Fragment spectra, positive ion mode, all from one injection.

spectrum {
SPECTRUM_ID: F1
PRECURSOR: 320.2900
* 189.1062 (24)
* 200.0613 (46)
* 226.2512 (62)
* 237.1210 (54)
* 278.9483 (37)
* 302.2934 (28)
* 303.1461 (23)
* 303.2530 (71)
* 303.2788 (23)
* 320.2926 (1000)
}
No confident match or formula. RT = 3.6 min

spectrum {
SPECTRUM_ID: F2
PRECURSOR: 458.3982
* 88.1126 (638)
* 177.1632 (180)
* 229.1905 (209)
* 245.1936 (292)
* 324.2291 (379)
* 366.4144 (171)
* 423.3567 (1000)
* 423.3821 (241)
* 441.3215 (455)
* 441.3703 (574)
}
Losses from the precursor: NH3 to 441.3703. By mass alone: 88.1126 C5H14N+. RT = 3.6 min

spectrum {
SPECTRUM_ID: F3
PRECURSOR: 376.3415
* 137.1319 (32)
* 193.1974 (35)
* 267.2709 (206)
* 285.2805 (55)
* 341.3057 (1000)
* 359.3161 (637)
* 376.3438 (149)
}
Best ion formula, uncertain: C21H46NO4+. This ion alone may not settle the call. Confidence 0.89. RT = 3.7 min.
Assigned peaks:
376.3438 precursor
359.3161 C21H43O4+ (loss of NH3)
341.3057 C21H41O3+ (loss of H2O + NH3)
285.2805 C18H37O2+ (loss of C3H9NO2)

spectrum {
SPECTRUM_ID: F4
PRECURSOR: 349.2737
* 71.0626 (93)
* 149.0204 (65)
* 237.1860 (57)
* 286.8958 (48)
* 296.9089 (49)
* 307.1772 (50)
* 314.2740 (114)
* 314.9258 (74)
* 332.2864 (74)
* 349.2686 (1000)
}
Unknown. RT = 3.8 min

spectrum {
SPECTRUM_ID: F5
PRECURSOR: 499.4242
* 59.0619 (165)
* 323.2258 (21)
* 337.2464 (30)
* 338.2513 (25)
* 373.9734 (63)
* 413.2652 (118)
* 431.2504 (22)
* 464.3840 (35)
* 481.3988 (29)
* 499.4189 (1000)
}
Losses from the precursor: H2O + NH3 to 464.3840. RT = 3.8 min

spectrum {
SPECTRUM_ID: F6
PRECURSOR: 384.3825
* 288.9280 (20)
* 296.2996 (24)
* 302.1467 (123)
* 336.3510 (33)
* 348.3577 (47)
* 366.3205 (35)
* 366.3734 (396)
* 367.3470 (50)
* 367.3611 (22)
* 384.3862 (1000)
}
Composition C24H50NO2+; not identified further. A better scan would help confirm this. Confidence 0.92. RT = 3.8 min.
Assigned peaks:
384.3862 precursor
366.3734 C24H48NO+ (loss of H2O)

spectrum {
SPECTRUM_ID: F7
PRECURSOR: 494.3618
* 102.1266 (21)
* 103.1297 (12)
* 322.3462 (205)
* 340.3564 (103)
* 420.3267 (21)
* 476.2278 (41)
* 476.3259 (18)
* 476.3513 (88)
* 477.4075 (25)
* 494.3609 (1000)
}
Probably LPE O-20:1, C25H52NO6P, as [M+H]+. Confidence 0.88. RT = 3.9 min.
Assigned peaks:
494.3609 precursor
476.3513 C25H51NO5P+ (loss of H2O)
340.3564 C22H46NO+ (loss of C3H7O5P)
322.3462 C22H44N+ (loss of C3H9O6P)
102.1266 C6H16N+

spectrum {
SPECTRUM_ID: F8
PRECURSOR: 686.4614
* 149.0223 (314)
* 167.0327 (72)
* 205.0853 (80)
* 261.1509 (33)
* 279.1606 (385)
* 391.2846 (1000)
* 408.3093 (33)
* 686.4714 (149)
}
Best ion formula, uncertain: C40H64NO8+. This ion alone may not settle the call. Confidence 0.61. RT = 3.9 min.
Assigned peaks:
391.2846 C24H39O4+
279.1606 C16H23O4+
205.0853 C12H13O3+
167.0327 C8H7O4+
149.0223 C8H5O3+

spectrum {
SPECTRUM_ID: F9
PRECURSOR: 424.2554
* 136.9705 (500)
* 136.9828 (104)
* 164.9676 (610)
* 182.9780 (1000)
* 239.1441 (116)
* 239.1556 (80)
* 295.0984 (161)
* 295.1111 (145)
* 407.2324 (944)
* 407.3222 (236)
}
Best ion formula, uncertain: C20H42NO4S2+. This ion alone may not settle the call. RT = 4.0 min

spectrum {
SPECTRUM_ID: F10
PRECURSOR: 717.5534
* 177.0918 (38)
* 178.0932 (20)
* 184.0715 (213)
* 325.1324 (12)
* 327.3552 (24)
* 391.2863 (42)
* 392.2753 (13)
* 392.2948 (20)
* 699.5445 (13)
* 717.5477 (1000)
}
A weak lead: SM 34:2;O3, C39H77N2O7P, [M+H]+. Confidence 0.63. RT = 4.0 min.
Assigned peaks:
717.5477 precursor
699.5445 C39H76N2O6P+ (loss of H2O)
184.0715 C9H12O4+•
177.0918 C11H13O2+

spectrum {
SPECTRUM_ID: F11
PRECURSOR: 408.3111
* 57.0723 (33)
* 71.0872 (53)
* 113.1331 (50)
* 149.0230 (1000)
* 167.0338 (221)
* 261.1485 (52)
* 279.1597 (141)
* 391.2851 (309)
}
C24H42NO4+; most likely C24H38O4 as [M+NH4]+. No structure assigned. Class: Benzene and substituted derivatives. Confidence 0.87. RT = 4.1 min.
Assigned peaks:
391.2851 C24H39O4+ (loss of NH3)
279.1597 C16H23O4+ (loss of C8H19N)
167.0338 C8H7O4+
149.0230 C8H5O3+
113.1331 C8H17+
Possible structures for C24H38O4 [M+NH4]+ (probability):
Bis(2-ethylhexyl) terephthalate, CCCCC(CC)COC(=O)c1ccc(C(=O)OCC(CC)CCCC)cc1, p=0.30
bis(2-ethylhexyl) benzene-1,3-dicarboxylate, CCCCC(CC)COC(=O)c1cccc(C(=O)OCC(CC)CCCC)c1, p=0.09
dioctyl benzene-1,4-dicarboxylate, CCCCCCCCOC(=O)c1ccc(C(=O)OCCCCCCCC)cc1, p=0.06
bis(6-methylheptyl) benzene-1,3-dicarboxylate, CC(C)CCCCCOC(=O)c1cccc(C(=O)OCCCCCC(C)C)c1, p=0.04
dioctyl benzene-1,3-dicarboxylate, CCCCCCCCOC(=O)c1cccc(C(=O)OCCCCCCCC)c1, p=0.04
not listed, p=0.47

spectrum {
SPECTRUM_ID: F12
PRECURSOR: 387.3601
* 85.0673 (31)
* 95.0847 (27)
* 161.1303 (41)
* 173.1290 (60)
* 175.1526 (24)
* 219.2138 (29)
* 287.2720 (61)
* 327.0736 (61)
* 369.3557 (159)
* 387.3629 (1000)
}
Not annotated. RT = 4.3 min

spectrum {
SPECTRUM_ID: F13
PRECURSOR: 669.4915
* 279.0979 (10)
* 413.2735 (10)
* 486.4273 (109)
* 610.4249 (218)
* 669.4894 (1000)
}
Best ion formula, uncertain: C35H71N2NaO6P+. A better scan would help confirm this. RT = 4.3 min

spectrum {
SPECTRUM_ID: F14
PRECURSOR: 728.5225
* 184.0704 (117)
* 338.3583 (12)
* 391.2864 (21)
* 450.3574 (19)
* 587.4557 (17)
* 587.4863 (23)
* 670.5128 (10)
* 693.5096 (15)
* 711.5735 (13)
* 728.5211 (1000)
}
Best ion formula, uncertain: C40H75NO8P+. RT = 4.3 min

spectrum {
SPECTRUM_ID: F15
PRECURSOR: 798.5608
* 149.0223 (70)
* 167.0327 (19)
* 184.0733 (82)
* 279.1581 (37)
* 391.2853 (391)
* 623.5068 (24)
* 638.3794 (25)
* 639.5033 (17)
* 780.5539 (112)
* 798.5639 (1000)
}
A weak lead: PC 36:4;O, C44H80NO9P, [M+H]+. A better scan would help confirm this. Confidence 0.68. RT = 4.4 min.
Assigned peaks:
798.5639 precursor
780.5539 C44H79NO8P+ (loss of H2O)
391.2853 C24H39O4+
279.1581 C16H23O4+
184.0733 C5H15NO4P+
167.0327 C8H7O4+
149.0223 C8H5O3+

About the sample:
Organism: Homo sapiens
Medium: delipidated serum DMEM
Method: positive mode QTOF
Strain: HuH-7_Lok
Material: cells
Treatment: BSA-oleic acid
Dose: 200 uM
Time: 24 hours
Genotype: LOC antisense knockdown
Project: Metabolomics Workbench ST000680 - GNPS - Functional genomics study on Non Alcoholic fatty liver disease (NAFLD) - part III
